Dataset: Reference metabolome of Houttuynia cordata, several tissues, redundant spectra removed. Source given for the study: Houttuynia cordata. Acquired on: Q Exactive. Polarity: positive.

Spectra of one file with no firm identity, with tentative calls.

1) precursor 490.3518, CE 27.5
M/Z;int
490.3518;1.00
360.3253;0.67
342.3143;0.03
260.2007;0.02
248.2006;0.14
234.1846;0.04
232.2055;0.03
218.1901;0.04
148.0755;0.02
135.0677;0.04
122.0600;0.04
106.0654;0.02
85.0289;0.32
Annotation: Ion formula probably C29H48NO5+.
Assigned peaks: 490.3518: C29H48NO5+ (precursor); 360.3253: C24H42NO+; 248.2006: C16H26NO+; 234.1846: C15H24NO+; 232.2055: C16H26N+; 218.1901: C15H24N+; 122.0600: C7H8NO+; 85.0289: C4H5O2+

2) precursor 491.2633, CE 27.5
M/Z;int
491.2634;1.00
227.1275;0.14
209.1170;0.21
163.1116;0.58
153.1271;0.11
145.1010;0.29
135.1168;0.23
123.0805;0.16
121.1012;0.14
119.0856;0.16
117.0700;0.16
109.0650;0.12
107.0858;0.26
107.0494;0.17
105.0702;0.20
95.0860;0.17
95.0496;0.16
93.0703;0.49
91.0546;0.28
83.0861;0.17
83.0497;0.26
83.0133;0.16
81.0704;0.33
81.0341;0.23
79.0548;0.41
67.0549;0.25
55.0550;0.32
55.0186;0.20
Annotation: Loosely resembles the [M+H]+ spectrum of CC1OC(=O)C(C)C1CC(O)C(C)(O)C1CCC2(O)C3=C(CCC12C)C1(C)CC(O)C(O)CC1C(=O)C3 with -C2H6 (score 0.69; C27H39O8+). Ranked ion formulas (unconfirmed): C27H39O8+ 0.75. Under C27H39O8+: peaks explained: 227.1275 C12H19O4+, 209.1170 C12H17O3+, 163.1116 C11H15O+, 153.1271 C10H17O+, 145.1010 C11H13+, 135.1168 C10H15+, 123.0805 C8H11O+, 121.1012 C9H13+, 119.0856 C9H11+, 117.0700 C9H9+, 109.0650 C7H9O+, 107.0858 C8H11+, 107.0494 C7H7O+, 105.0702 C8H9+, 95.0860 C7H11+, 95.0496 C6H7O+, 93.0703 C7H9+, 91.0546 C7H7+, 83.0861 C6H11+, 83.0497 C5H7O+, 83.0133 C4H3O2+, 81.0704 C6H9+, 81.0341 C5H5O+, 79.0548 C6H7+, 67.0549 C5H7+, 55.0550 C4H7+, 55.0186 C3H3O+.

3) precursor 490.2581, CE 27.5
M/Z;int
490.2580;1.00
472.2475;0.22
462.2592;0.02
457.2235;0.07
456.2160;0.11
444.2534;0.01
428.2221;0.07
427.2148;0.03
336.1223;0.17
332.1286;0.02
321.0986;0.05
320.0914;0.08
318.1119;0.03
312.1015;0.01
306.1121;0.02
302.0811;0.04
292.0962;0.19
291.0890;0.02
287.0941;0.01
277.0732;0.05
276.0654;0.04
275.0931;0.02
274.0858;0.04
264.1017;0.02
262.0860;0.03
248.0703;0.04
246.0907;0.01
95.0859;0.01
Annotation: Ion formula probably C30H36NO5+.
Assigned peaks: 490.2580: C30H36NO5+ (precursor); 472.2475: C30H34NO4+ loss of H2O; 457.2235: C29H31NO4+•; 456.2160: C29H30NO4+ loss of CH6O; 444.2534: C29H34NO3+ loss of CH2O2; 428.2221: C28H30NO3+ loss of C2H6O2; 427.2148: C28H29NO3+•; 336.1223: C20H18NO4+; 332.1286: C21H18NO3+; 320.0914: C19H14NO4+; 318.1119: C20H16NO3+; 306.1121: C19H16NO3+; 302.0811: C19H12NO3+; 292.0962: C18H14NO3+; 277.0732: C17H11NO3+•; 276.0654: C17H10NO3+; 274.0858: C18H12NO2+; 264.1017: C17H14NO2+; 262.0860: C17H12NO2+; 248.0703: C16H10NO2+; 246.0907: C17H12NO+; 95.0859: C7H11+
